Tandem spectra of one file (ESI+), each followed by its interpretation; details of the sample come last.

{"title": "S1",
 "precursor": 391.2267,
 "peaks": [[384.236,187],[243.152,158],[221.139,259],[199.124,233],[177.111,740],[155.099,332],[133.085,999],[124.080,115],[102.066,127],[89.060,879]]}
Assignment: Reads as magnesium adduct ion (MgC14H36N2O7Na+). Observed at 3.3 min.

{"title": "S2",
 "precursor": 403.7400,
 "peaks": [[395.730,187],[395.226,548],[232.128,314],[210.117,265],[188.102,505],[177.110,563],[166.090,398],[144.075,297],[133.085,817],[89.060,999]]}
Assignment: Small ions: 144.075 C5H10N3O2+, 89.060 C4H9O2+. Observed at 3.3 min.

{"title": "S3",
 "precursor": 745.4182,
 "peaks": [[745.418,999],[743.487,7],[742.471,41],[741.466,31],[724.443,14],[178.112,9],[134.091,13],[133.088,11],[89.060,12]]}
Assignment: Best ion formula, uncertain: C32H66NaO17+. This scan alone may not settle the call. Observed at 3.2 min.

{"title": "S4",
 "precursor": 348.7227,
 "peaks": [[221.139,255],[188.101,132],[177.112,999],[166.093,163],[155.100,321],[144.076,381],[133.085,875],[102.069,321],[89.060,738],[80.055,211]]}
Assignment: Small ions: 144.076 C5H10N3O2+, 89.060 C4H9O2+. Observed at 3.2 min.

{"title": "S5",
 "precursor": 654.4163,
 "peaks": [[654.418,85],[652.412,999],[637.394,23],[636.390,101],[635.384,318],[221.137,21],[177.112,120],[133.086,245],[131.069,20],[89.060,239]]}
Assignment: [M+NH4]+ of C28H58O15; best candidate, uncertain: HO-PEG14-OH, OCCOCCOCCOCCOCCOCCOCCOCCOCCOCCOCCOCCOCCOCCO. The selected precursor is its M+2 isotope peak. Observed at 3.1 min.

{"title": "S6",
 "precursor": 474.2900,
 "peaks": [[474.291,672,"precursor"],[464.148,81],[459.277,151],[458.265,253],[457.265,371,"C20H41O11+"],[219.122,224,"C10H19O5+"],[133.083,141],[103.074,76,"C5H11O2+"],[89.059,115,"C4H9O2+"],[87.043,999,"C4H7O2+"]]}
Assignment: Ion C20H44NO11+, likely [M+NH4]+ of C20H40O11; structure open. This scan alone may not settle the call. Observed at 3.1 min.
Chance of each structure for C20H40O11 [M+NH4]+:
16% CC(=O)OCCOCCOCCOCCOCCOCCOCCOCCOCCO (in silico)
84% not listed

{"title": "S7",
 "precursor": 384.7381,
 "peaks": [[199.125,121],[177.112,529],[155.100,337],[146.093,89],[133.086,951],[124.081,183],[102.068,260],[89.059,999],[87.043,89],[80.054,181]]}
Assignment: Small ions: 89.059 C4H9O2+, 87.043 C4H7O2+. Observed at 3.3 min.

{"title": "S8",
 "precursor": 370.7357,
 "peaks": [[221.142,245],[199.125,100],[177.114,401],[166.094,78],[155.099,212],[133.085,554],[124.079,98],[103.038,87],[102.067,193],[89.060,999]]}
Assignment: Small ions: 103.038 C4H7O3+, 89.060 C4H9O2+. Observed at 3.2 min.

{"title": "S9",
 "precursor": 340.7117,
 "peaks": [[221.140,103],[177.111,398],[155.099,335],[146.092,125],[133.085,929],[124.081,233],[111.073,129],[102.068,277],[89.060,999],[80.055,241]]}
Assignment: Small ions: 89.060 C4H9O2+. Observed at 3.2 min.

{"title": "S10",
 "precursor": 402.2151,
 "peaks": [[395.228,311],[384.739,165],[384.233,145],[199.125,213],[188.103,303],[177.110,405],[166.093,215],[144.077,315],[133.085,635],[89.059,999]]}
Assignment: Small ions: 89.059 C4H9O2+. Observed at 3.3 min.

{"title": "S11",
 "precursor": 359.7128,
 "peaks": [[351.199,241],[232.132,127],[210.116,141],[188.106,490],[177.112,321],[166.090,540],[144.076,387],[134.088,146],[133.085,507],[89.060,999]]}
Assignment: Small ions: 144.076 C5H10N3O2+, 89.060 C4H9O2+. Observed at 3.2 min.

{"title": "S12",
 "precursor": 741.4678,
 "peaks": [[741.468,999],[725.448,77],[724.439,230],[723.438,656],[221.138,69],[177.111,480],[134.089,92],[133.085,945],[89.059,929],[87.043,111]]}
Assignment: Small ions: 89.059 C4H9O2+, 87.043 C4H7O2+. Observed at 3.2 min.

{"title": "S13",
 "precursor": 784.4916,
 "peaks": [[784.492,999,"precursor"],[769.465,21],[768.470,68],[767.459,135,"C34H71O18+"],[353.218,17,"C16H33O8+ (*CCOCCOCCOCCOCCOCCOCCOCCO)"],[221.142,27],[177.112,122],[133.086,256,"C6H13O3+ (*CCOCCOCCO)"],[89.060,282,"C4H9O2+ (*CCOCCO)"],[87.044,37,"C4H7O2+"]]}
Assignment: Likely HO-PEG17-OH, OCCOCCOCCOCCOCCOCCOCCOCCOCCOCCOCCOCCOCCOCCOCCOCCOCCO (C34H70O18, [M+NH4]+). Likely class: Organooxygen compounds. Observed at 3.3 min.
Chance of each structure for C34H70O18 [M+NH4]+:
79% HO-PEG17-OH, OCCOCCOCCOCCOCCOCCOCCOCCOCCOCCOCCOCCOCCOCCOCCOCCOCCO
21% not listed

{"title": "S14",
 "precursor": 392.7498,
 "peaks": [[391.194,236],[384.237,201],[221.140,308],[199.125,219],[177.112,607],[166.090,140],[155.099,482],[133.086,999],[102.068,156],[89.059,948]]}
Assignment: Small ions: 133.086 C6H13O3+, 89.059 C4H9O2+. Observed at 3.3 min.

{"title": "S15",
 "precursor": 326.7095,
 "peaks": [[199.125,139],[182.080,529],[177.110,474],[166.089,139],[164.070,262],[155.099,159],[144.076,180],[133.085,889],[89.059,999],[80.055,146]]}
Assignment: Small ions: 89.059 C4H9O2+. Observed at 3.1 min.

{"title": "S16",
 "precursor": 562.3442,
 "peaks": [[562.344,999,"precursor"],[559.280,87],[550.750,59],[547.356,63],[546.325,95],[545.318,539,"C24H49O13+"],[219.120,60],[177.113,91],[89.059,53,"C4H9O2+"],[87.044,646,"C4H7O2+"]]}
Assignment: Ion C24H52NO13+, likely [M+NH4]+ of C24H48O13; structure open. Likely class: Organooxygen compounds. This scan alone may not settle the call. Observed at 3.2 min.
Chance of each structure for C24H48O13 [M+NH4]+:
19% CC(=O)OCCOCCOCCOCCOCCOCCOCCOCCOCCOCCOCCO (in silico)
81% not listed

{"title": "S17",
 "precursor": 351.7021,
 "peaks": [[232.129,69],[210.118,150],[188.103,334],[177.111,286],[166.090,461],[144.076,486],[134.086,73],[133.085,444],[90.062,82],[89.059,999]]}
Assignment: Small ions: 89.059 C4H9O2+. Observed at 3.1 min.

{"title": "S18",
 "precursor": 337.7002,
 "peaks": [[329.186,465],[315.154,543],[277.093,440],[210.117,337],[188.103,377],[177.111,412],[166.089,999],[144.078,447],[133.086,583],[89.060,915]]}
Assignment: Small ions: 133.086 C6H13O3+, 89.060 C4H9O2+. Observed at 3.1 min.

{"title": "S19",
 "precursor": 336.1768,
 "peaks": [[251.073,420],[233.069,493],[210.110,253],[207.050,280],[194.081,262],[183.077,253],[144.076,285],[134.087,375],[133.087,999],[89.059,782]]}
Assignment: Small ions: 144.076 C5H10N3O2+, 133.087 C6H13O3+, 89.059 C4H9O2+. Observed at 3.1 min.

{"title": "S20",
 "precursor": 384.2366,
 "peaks": [[221.138,131,"C10H21O5+"],[199.126,120],[177.112,563],[155.099,276],[146.093,127],[133.086,999,"C6H13O3+"],[124.080,213],[89.060,785,"C4H9O2+"],[87.043,94,"C4H7O2+"],[80.055,97]]}
Assignment: Best ion formula, uncertain: C20H34NO6+. This scan alone may not settle the call. Observed at 3.3 min.

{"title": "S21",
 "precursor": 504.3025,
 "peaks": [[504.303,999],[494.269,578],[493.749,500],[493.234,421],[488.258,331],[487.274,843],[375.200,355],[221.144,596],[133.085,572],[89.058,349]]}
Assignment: Best ion formula, uncertain: C21H46NO12+. This scan alone may not settle the call. Observed at 3.1 min.

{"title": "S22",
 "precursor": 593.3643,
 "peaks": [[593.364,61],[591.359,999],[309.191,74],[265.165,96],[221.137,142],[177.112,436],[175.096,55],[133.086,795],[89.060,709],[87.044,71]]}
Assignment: Small ions: 89.060 C4H9O2+, 87.044 C4H7O2+. Observed at 3.0 min.

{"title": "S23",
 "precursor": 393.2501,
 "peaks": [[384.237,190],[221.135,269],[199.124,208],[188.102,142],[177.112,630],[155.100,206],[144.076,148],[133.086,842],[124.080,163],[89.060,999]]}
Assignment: Small ions: 133.086 C6H13O3+, 89.060 C4H9O2+. Observed at 3.3 min.

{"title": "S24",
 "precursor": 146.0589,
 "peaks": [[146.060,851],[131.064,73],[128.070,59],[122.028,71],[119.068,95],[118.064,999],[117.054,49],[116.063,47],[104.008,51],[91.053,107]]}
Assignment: Losses from the precursor: CO to 118.064. Small ions: 118.064 C8H8N+. Observed at 3.0 min.

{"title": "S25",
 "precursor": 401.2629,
 "peaks": [[399.209,179],[395.225,347],[384.732,179],[384.237,583,"C20H34NO6+"],[221.140,451,"C13H19NO2+•"],[210.115,222,"C14H14N2+•"],[188.100,227],[177.111,321],[133.086,851,"C6H13O3+"],[89.059,999,"C4H9O2+"]]}
Assignment: Best ion formula, uncertain: C20H37N2O6+. This scan alone may not settle the call. Observed at 3.3 min.

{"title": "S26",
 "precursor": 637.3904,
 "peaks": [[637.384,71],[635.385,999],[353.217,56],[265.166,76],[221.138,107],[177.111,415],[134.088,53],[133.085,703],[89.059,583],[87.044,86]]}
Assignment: Small ions: 89.059 C4H9O2+, 87.044 C4H7O2+. Observed at 3.1 min.

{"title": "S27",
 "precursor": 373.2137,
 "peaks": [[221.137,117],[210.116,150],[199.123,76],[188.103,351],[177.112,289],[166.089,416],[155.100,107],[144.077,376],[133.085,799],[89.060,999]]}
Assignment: Reads as magnesium adduct ion (MgC11H33N4O8+). Observed at 3.2 min.

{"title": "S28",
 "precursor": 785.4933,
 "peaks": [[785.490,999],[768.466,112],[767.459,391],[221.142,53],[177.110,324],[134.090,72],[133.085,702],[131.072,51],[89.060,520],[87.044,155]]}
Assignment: Best structure, with high confidence: HO-PEG17-OH, OCCOCCOCCOCCOCCOCCOCCOCCOCCOCCOCCOCCOCCOCCOCCOCCOCCO (C34H70O18, [M+NH4]+). The selected precursor is its M+1 isotope peak. Observed at 3.3 min.

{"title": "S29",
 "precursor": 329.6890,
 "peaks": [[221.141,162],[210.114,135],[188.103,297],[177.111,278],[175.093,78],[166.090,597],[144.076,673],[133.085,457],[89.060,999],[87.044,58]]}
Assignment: Small ions: 89.060 C4H9O2+, 87.044 C4H7O2+. Observed at 3.1 min.

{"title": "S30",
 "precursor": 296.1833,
 "peaks": [[177.112,216],[155.099,185],[146.094,124],[133.086,780],[124.081,215],[111.073,54],[102.067,186],[89.059,999],[87.045,84,"C4H7O2+"],[80.055,147]]}
Assignment: Best ion formula, uncertain: C16H26NO4+. This scan alone may not settle the call. Observed at 3.0 min.

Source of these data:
Species: Homo sapiens
Instrument: maXis
Study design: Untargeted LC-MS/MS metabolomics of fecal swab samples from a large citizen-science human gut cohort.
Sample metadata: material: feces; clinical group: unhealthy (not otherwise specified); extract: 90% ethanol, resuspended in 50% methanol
Title: AmericanGut3K dataset
MassIVE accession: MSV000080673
